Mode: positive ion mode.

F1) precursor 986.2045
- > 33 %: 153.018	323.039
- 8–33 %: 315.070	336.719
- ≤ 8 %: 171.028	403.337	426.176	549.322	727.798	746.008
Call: [2M+NH4]+ of C20H20O14; a weak lead is O=C(Oc1cc(C(=O)OC2OC(CO)C(O)C(O)C2O)cc(O)c1O)c1cc(O)c(O)c(O)c1 or something close to it. Class: Tannins. Another ion of the same compound would help confirm this. (p = 0.51). tR 3.2 min.
Peak assignments: 153.018: C7H5O4+ | 171.028: C7H7O5+ | 426.176: C20H28NO9+

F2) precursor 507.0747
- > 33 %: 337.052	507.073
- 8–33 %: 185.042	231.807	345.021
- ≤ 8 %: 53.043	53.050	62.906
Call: Ion C20H20NaO14+, likely [M+Na]+ of C20H20O14; structure open. (p = 0.74). tR 3.3 min.
Peak assignments: 185.042: C6H10NaO5+ | 337.052: C13H14NaO9+ | 345.021: C14H10NaO9+ | 507.073: C20H20NaO14+ (precursor)

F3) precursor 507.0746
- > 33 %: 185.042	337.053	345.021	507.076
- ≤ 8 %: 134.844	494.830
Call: [M+Na]+ of C20H20O14; a weak lead is O=C(Oc1cc(C(=O)OC2OC(CO)C(O)C(O)C2O)cc(O)c1O)c1cc(O)c(O)c(O)c1 or something close to it. Class: Tannins. (p = 0.51). tR 3.1 min.
Peak assignments: 185.042: C6H10NaO5+ | 337.053: C13H14NaO9+ | 345.021: C14H10NaO9+ | 507.076: C20H20NaO14+ (precursor)

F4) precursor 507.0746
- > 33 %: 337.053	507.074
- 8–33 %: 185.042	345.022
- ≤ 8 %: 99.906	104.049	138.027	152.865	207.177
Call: [M+Na]+ of C20H20O14; a weak lead is O=C(Oc1cc(C(=O)OC2OC(CO)C(O)C(O)C2O)cc(O)c1O)c1cc(O)c(O)c(O)c1 or something close to it. Class: Tannins. (p = 0.51). tR 3.3 min.
Peak assignments: 185.042: C6H10NaO5+ | 337.053: C13H14NaO9+ | 345.022: C14H10NaO9+ | 507.074: C20H20NaO14+ (precursor)

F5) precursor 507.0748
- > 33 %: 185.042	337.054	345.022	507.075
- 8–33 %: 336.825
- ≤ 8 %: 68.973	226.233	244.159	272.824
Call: [M+Na]+ of C20H20O14; a weak lead is O=C(Oc1cc(C(=O)OC2OC(CO)C(O)C(O)C2O)cc(O)c1O)c1cc(O)c(O)c(O)c1 or something close to it. Class: Tannins. (p = 0.51). tR 2.1 min.
Peak assignments: 185.042: C6H10NaO5+ | 337.054: C13H14NaO9+ | 345.022: C14H10NaO9+ | 507.075: C20H20NaO14+ (precursor)

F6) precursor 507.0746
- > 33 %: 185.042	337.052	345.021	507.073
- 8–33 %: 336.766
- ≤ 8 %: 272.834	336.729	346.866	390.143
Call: [M+Na]+ of C20H20O14; a weak lead is O=C(Oc1cc(C(=O)OC2OC(CO)C(O)C(O)C2O)cc(O)c1O)c1cc(O)c(O)c(O)c1 or something close to it. Class: Tannins. (p = 0.51). tR 3.2 min.
Peak assignments: 185.042: C6H10NaO5+ | 345.021: C14H10NaO9+ | 507.073: C20H20NaO14+ (precursor)

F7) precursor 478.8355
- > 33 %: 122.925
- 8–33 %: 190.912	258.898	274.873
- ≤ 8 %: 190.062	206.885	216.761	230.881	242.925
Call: Likely inorganic or metal-containing ion. (p = 0.80). tR 1.8 min.

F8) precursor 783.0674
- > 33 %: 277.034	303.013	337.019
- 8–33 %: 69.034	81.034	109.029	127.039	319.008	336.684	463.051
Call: Ion C34H23O22+, likely [M+H]+ of C34H22O22; structure open. Class: Tannins. (p = 0.70). tR 3.9 min.
Peak assignments: 69.034: C4H5O+ | 81.034: C5H5O+ | 109.029: C6H5O2+ | 127.039: C6H7O3+ | 277.034: C13H9O7+ | 337.019: C14H9O10+ | 463.051: C20H15O13+

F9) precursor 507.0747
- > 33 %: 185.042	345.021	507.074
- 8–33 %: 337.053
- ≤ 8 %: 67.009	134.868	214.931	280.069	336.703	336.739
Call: [M+Na]+ of C20H20O14; a weak lead is O=C(Oc1cc(C(=O)OC2OC(CO)C(O)C(O)C2O)cc(O)c1O)c1cc(O)c(O)c(O)c1 or something close to it. Class: Tannins. (p = 0.51). tR 3.2 min.
Peak assignments: 185.042: C6H10NaO5+ | 337.053: C13H14NaO9+ | 345.021: C14H10NaO9+ | 507.074: C20H20NaO14+ (precursor)

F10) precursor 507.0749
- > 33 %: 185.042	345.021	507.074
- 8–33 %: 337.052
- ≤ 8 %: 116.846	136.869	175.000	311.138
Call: [M+Na]+ of C20H20O14; a weak lead is O=C(Oc1cc(C(=O)OC2OC(CO)C(O)C(O)C2O)cc(O)c1O)c1cc(O)c(O)c(O)c1 or something close to it. Class: Tannins. (p = 0.51). tR 2.0 min.
Peak assignments: 185.042: C6H10NaO5+ | 345.021: C14H10NaO9+ | 507.074: C20H20NaO14+ (precursor)

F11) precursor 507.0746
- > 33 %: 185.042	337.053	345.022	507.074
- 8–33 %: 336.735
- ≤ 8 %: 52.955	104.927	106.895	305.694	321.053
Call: [M+Na]+ of C20H20O14; a weak lead is O=C(Oc1cc(C(=O)OC2OC(CO)C(O)C(O)C2O)cc(O)c1O)c1cc(O)c(O)c(O)c1 or something close to it. Class: Tannins. (p = 0.51). tR 3.2 min.
Peak assignments: 185.042: C6H10NaO5+ | 337.053: C13H14NaO9+ | 345.022: C14H10NaO9+ | 507.074: C20H20NaO14+ (precursor)

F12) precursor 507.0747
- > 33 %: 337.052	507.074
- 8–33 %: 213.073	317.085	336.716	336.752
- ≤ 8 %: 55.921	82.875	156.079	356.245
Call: [M+Na]+ of C20H20O14; a weak lead is O=C(OCC1OC(OC(=O)c2cc(O)c(O)c(O)c2)C(O)C(O)C1O)c1cc(O)c(O)c(O)c1 or something close to it. (p = 0.66). tR 3.5 min.
Chance of each structure for C20H20O14 [M+Na]+: O=C(OCC1OC(OC(=O)c2cc(O)c(O)c(O)c2)C(O)C(O)C1O)c1cc(O)c(O)c(O)c1 0.29 | not listed 0.71
Peak assignments: 213.073: C8H14NaO5+ | 337.052: C13H14NaO9+ | 507.074: C20H20NaO14+ (precursor)

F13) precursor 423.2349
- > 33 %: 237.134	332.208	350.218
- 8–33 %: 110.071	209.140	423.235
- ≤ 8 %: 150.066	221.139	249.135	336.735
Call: Small ions: 110.071 C5H8N3+. Often a marker: 110.071 (histidine immonium); isomers are possible. Ranked ion formulas (unconfirmed): C19H31N6O5+ (score 0.23, explains 83%). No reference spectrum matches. tR 3.6 min.

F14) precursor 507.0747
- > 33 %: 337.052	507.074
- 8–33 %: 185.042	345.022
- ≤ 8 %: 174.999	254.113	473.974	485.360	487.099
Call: Ion C20H20NaO14+, likely [M+Na]+ of C20H20O14; structure open. (p = 0.74). tR 3.3 min.
Peak assignments: 185.042: C6H10NaO5+ | 337.052: C13H14NaO9+ | 345.022: C14H10NaO9+ | 507.074: C20H20NaO14+ (precursor)

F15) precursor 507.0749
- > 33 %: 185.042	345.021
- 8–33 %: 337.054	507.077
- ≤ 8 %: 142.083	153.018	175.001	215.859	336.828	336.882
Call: [M+Na]+ of C20H20O14; a weak lead is O=C(Oc1cc(C(=O)OC2OC(CO)C(O)C(O)C2O)cc(O)c1O)c1cc(O)c(O)c(O)c1 or something close to it. Class: Tannins. (p = 0.51). tR 2.0 min.
Peak assignments: 153.018: C7H5O4+ | 185.042: C6H10NaO5+ | 345.021: C14H10NaO9+ | 507.077: C20H20NaO14+ (precursor)

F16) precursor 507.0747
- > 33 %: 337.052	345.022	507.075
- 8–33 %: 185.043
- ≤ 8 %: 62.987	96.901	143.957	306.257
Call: [M+Na]+ of C20H20O14; a weak lead is O=C(Oc1cc(C(=O)OC2OC(CO)C(O)C(O)C2O)cc(O)c1O)c1cc(O)c(O)c(O)c1 or something close to it. Class: Tannins. (p = 0.51). tR 3.2 min.
Peak assignments: 185.043: C6H10NaO5+ | 337.052: C13H14NaO9+ | 345.022: C14H10NaO9+ | 507.075: C20H20NaO14+ (precursor)

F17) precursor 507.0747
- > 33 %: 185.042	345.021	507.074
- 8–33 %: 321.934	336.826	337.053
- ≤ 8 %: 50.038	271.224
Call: [M+Na]+ of C20H20O14; a weak lead is O=C(Oc1cc(C(=O)OC2OC(CO)C(O)C(O)C2O)cc(O)c1O)c1cc(O)c(O)c(O)c1 or something close to it. Class: Tannins. (p = 0.51). tR 2.1 min.
Peak assignments: 185.042: C6H10NaO5+ | 337.053: C13H14NaO9+ | 345.021: C14H10NaO9+ | 507.074: C20H20NaO14+ (precursor)

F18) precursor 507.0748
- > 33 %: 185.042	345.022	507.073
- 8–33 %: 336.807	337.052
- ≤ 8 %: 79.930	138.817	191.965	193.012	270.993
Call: [M+Na]+ of C20H20O14; a weak lead is O=C(Oc1cc(C(=O)OC2OC(CO)C(O)C(O)C2O)cc(O)c1O)c1cc(O)c(O)c(O)c1 or something close to it. Class: Tannins. (p = 0.51). tR 2.1 min.
Peak assignments: 185.042: C6H10NaO5+ | 270.993: C6H7O12+ | 337.052: C13H14NaO9+ | 345.022: C14H10NaO9+ | 507.073: C20H20NaO14+ (precursor)

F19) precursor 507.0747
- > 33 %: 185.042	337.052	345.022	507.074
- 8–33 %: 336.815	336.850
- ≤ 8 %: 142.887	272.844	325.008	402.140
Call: [M+Na]+ of C20H20O14; a weak lead is O=C(Oc1cc(C(=O)OC2OC(CO)C(O)C(O)C2O)cc(O)c1O)c1cc(O)c(O)c(O)c1 or something close to it. Class: Tannins. (p = 0.51). tR 2.0 min.
Peak assignments: 185.042: C6H10NaO5+ | 337.052: C13H14NaO9+ | 345.022: C14H10NaO9+ | 507.074: C20H20NaO14+ (precursor)

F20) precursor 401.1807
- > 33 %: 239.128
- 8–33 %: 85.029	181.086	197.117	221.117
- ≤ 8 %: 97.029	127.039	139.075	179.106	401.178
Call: Ion C19H29O9+, likely [M+H]+ of C19H28O9; structure open. (p = 0.87). tR 3.6 min.
Peak assignments: 85.029: C4H5O2+ | 97.029: C5H5O2+ | 127.039: C6H7O3+ | 139.075: C8H11O2+ | 179.106: C11H15O2+ | 181.086: C10H13O3+ | 197.117: C11H17O3+ | 221.117: C13H17O3+ | 239.128: C13H19O4+ | 401.178: C19H29O9+ (precursor)

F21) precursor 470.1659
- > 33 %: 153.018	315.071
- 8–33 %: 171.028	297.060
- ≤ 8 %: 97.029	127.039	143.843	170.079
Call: [M+NH4]+ of C21H24O11; a weak lead is O=C(OCC1OC(Oc2ccc(CCO)cc2)C(O)C(O)C1O)c1cc(O)c(O)c(O)c1 or something close to it. (p = 0.52). tR 3.8 min.
Chance of each structure for C21H24O11 [M+NH4]+: 6'-O-Galloylsalidroside, O=C(OCC1OC(OCCc2ccc(O)cc2)C(O)C(O)C1O)c1cc(O)c(O)c(O)c1 0.10 | O=C(OCC1OC(Oc2ccc(CCO)cc2)C(O)C(O)C1O)c1cc(O)c(O)c(O)c1 0.10 | not listed 0.80
Peak assignments: 127.039: C6H7O3+ | 153.018: C7H5O4+ | 171.028: C7H7O5+ | 297.060: C13H13O8+ | 315.071: C13H15O9+

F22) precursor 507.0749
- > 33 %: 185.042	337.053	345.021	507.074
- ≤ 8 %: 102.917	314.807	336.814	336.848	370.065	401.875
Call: [M+Na]+ of C20H20O14; a weak lead is O=C(Oc1cc(C(=O)OC2OC(CO)C(O)C(O)C2O)cc(O)c1O)c1cc(O)c(O)c(O)c1 or something close to it. Class: Tannins. (p = 0.51). tR 2.0 min.
Peak assignments: 185.042: C6H10NaO5+ | 337.053: C13H14NaO9+ | 345.021: C14H10NaO9+ | 507.074: C20H20NaO14+ (precursor)

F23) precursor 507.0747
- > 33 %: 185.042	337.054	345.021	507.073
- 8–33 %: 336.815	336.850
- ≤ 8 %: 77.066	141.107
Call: [M+Na]+ of C20H20O14; a weak lead is O=C(Oc1cc(C(=O)OC2OC(CO)C(O)C(O)C2O)cc(O)c1O)c1cc(O)c(O)c(O)c1 or something close to it. Class: Tannins. (p = 0.51). tR 2.0 min.
Peak assignments: 185.042: C6H10NaO5+ | 337.054: C13H14NaO9+ | 345.021: C14H10NaO9+ | 507.073: C20H20NaO14+ (precursor)

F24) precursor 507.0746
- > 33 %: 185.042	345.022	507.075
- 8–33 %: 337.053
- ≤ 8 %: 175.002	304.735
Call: [M+Na]+ of C20H20O14; a weak lead is O=C(Oc1cc(C(=O)OC2OC(CO)C(O)C(O)C2O)cc(O)c1O)c1cc(O)c(O)c(O)c1 or something close to it. Class: Tannins. (p = 0.51). tR 3.2 min.
Peak assignments: 185.042: C6H10NaO5+ | 337.053: C13H14NaO9+ | 345.022: C14H10NaO9+ | 507.075: C20H20NaO14+ (precursor)

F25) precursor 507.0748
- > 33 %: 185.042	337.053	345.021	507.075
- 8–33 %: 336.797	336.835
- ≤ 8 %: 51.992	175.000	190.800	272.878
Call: [M+Na]+ of C20H20O14; a weak lead is O=C(Oc1cc(C(=O)OC2OC(CO)C(O)C(O)C2O)cc(O)c1O)c1cc(O)c(O)c(O)c1 or something close to it. Class: Tannins. (p = 0.51). tR 2.1 min.
Peak assignments: 175.000: C7H4NaO4+ | 185.042: C6H10NaO5+ | 337.053: C13H14NaO9+ | 345.021: C14H10NaO9+ | 507.075: C20H20NaO14+ (precursor)

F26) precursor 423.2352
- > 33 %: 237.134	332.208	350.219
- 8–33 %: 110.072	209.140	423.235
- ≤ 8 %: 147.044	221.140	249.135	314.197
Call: Small ions: 110.072 C5H8N3+. Often a marker: 110.072 (histidine immonium); isomers are possible. Ranked ion formulas (unconfirmed): C19H31N6O5+ (score 0.20, explains 87%). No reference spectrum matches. tR 3.6 min.

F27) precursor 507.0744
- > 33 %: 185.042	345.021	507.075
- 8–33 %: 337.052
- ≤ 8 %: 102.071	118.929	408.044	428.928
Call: [M+Na]+ of C20H20O14; a weak lead is O=C(Oc1cc(C(=O)OC2OC(CO)C(O)C(O)C2O)cc(O)c1O)c1cc(O)c(O)c(O)c1 or something close to it. Class: Tannins. (p = 0.51). tR 3.2 min.
Peak assignments: 185.042: C6H10NaO5+ | 337.052: C13H14NaO9+ | 345.021: C14H10NaO9+ | 507.075: C20H20NaO14+ (precursor)

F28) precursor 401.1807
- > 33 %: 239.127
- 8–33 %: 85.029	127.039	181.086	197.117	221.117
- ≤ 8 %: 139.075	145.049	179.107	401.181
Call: Ion C19H29O9+, likely [M+H]+ of C19H28O9; structure open. (p = 0.87). tR 3.6 min.
Peak assignments: 85.029: C4H5O2+ | 127.039: C6H7O3+ | 139.075: C8H11O2+ | 145.049: C6H9O4+ | 179.107: C11H15O2+ | 181.086: C10H13O3+ | 197.117: C11H17O3+ | 221.117: C13H17O3+ | 239.127: C13H19O4+ | 401.181: C19H29O9+ (precursor)

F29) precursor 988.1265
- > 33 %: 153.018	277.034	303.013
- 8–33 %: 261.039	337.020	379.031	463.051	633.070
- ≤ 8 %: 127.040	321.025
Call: Best ion formula, uncertain: C41H34NO28+. Class: Tannins. (p = 0.65). tR 3.9 min.
Peak assignments: 127.040: C6H7O3+ | 153.018: C7H5O4+ | 261.039: C13H9O6+ | 277.034: C13H9O7+ | 321.025: C14H9O9+ | 337.020: C14H9O10+ | 379.031: C16H11O11+ | 463.051: C20H15O13+

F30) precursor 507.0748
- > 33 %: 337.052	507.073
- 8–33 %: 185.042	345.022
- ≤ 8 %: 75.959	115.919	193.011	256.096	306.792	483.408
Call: [M+Na]+ of C20H20O14; a weak lead is O=C(Oc1cc(C(=O)OC2OC(CO)C(O)C(O)C2O)cc(O)c1O)c1cc(O)c(O)c(O)c1 or something close to it. Class: Tannins. (p = 0.51). tR 3.3 min.
Peak assignments: 185.042: C6H10NaO5+ | 193.011: C7H6NaO5+ | 337.052: C13H14NaO9+ | 345.022: C14H10NaO9+ | 507.073: C20H20NaO14+ (precursor)

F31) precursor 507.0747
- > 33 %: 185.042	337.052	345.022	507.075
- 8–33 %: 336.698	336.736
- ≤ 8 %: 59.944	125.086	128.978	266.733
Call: [M+Na]+ of C20H20O14; a weak lead is O=C(Oc1cc(C(=O)OC2OC(CO)C(O)C(O)C2O)cc(O)c1O)c1cc(O)c(O)c(O)c1 or something close to it. Class: Tannins. (p = 0.51). tR 3.2 min.
Peak assignments: 185.042: C6H10NaO5+ | 337.052: C13H14NaO9+ | 345.022: C14H10NaO9+ | 507.075: C20H20NaO14+ (precursor)

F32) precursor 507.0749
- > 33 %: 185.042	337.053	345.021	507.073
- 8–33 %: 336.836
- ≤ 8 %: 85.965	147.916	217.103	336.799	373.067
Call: [M+Na]+ of C20H20O14; a weak lead is O=C(Oc1cc(C(=O)OC2OC(CO)C(O)C(O)C2O)cc(O)c1O)c1cc(O)c(O)c(O)c1 or something close to it. Class: Tannins. (p = 0.51). tR 2.1 min.
Peak assignments: 185.042: C6H10NaO5+ | 337.053: C13H14NaO9+ | 345.021: C14H10NaO9+ | 507.073: C20H20NaO14+ (precursor)

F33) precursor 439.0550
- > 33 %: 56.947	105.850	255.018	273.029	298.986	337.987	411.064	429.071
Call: Likely metal adduct ion. This scan alone may not settle the call. (p = 0.84). tR 3.8 min.

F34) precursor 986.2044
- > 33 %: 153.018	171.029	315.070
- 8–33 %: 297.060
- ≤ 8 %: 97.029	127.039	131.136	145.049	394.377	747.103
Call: Likely O=C(OCC1OC(OC(=O)c2cc(O)c(O)c(O)c2)C(O)C(O)C1O)c1cc(O)c(O)c(O)c1 or a close isomer (C20H20O14, [2M+NH4]+). Another ion of the same compound would help confirm this. (p = 0.77). tR 3.5 min.
Peak assignments: 127.039: C6H7O3+ | 145.049: C6H9O4+ | 153.018: C7H5O4+ | 171.029: C7H7O5+ | 297.060: C13H13O8+ | 315.070: C13H15O9+

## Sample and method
Organism: Euphorbia milii var. splendens
MS platform: Orbitrap Fusion
Material: leaf
Setting: botanical garden, adult live plants
Study: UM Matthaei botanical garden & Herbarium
